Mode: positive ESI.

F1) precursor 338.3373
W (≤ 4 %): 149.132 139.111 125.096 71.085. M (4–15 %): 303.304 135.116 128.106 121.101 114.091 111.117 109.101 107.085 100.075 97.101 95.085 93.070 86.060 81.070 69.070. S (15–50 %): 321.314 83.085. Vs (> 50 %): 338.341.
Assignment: Fragments with one fitting formula: 109.101 C8H13+, 107.085 C8H11+, 97.101 C7H13+, 95.085 C7H11+, 93.070 C7H9+, 83.085 C6H11+, 81.070 C6H9+, 69.070 C5H9+. Retention time: 1323 s.

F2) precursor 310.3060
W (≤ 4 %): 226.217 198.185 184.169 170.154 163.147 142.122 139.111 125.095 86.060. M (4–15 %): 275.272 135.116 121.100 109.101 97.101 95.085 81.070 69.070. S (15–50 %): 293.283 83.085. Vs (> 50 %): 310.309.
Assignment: Fragments with one fitting formula: 109.101 C8H13+, 97.101 C7H13+, 86.060 C4H8NO+, 83.085 C6H11+, 81.070 C6H9+, 69.070 C5H9+. Retention time: 1052 s.

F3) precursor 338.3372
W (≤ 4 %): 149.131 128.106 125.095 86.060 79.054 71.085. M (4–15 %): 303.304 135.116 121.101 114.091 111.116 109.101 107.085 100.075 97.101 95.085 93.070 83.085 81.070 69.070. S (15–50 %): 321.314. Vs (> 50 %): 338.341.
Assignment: Fragments with one fitting formula: 111.116 C8H15+, 109.101 C8H13+, 97.101 C7H13+, 95.085 C7H11+, 93.070 C7H9+, 83.085 C6H11+, 81.070 C6H9+, 69.070 C5H9+. Retention time: 1140 s.

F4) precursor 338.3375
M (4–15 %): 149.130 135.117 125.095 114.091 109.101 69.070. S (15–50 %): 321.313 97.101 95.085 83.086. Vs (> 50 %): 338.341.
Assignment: Fragments with one fitting formula: 135.117 C10H15+, 109.101 C8H13+, 97.101 C7H13+, 95.085 C7H11+, 83.086 C6H11+, 69.070 C5H9+. Retention time: 1108 s.

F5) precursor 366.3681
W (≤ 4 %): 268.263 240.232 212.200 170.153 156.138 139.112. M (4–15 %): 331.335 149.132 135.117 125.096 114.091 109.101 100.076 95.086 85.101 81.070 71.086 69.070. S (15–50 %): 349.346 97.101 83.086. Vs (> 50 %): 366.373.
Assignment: Fragments with one fitting formula: 135.117 C10H15+, 109.101 C8H13+, 97.101 C7H13+, 95.086 C7H11+, 85.101 C6H13+, 83.086 C6H11+, 81.070 C6H9+, 69.070 C5H9+. Retention time: 1221 s.

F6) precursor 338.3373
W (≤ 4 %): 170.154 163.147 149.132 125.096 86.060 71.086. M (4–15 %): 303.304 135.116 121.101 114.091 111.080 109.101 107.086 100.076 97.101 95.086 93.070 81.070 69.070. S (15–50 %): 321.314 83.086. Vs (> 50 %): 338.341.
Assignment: Fragments with one fitting formula: 121.101 C9H13+, 109.101 C8H13+, 97.101 C7H13+, 95.086 C7H11+, 93.070 C7H9+, 83.086 C6H11+, 81.070 C6H9+, 69.070 C5H9+. Retention time: 1397 s.

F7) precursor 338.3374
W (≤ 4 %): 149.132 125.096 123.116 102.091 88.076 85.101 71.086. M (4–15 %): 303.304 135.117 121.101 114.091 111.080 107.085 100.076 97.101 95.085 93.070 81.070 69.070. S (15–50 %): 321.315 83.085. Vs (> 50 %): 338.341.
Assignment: Fragments with one fitting formula: 135.117 C10H15+, 107.085 C8H11+, 97.101 C7H13+, 95.085 C7H11+, 93.070 C7H9+, 83.085 C6H11+, 81.070 C6H9+, 69.070 C5H9+. Retention time: 1217 s.

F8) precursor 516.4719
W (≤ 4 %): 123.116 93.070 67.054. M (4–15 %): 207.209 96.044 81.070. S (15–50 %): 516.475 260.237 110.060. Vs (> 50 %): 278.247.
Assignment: Ranked ion formulas (unconfirmed): C29H62N3O4+, score 0.10. Fragments with one fitting formula: 81.070 C6H9+. Retention time: 1387 s.

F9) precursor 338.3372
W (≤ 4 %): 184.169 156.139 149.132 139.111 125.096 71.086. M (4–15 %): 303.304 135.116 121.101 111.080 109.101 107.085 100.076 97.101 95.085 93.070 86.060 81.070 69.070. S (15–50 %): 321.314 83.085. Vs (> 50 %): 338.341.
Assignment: Fragments with one fitting formula: 121.101 C9H13+, 109.101 C8H13+, 97.101 C7H13+, 95.085 C7H11+, 93.070 C7H9+, 83.085 C6H11+, 81.070 C6H9+, 69.070 C5H9+. Retention time: 1351 s.

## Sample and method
Acquired on: impact II
This injection: run type: blank
Project: Broward County SCTLD Diseased, Recovered, Healthy Corals, Cultured Symbiodiniaceae
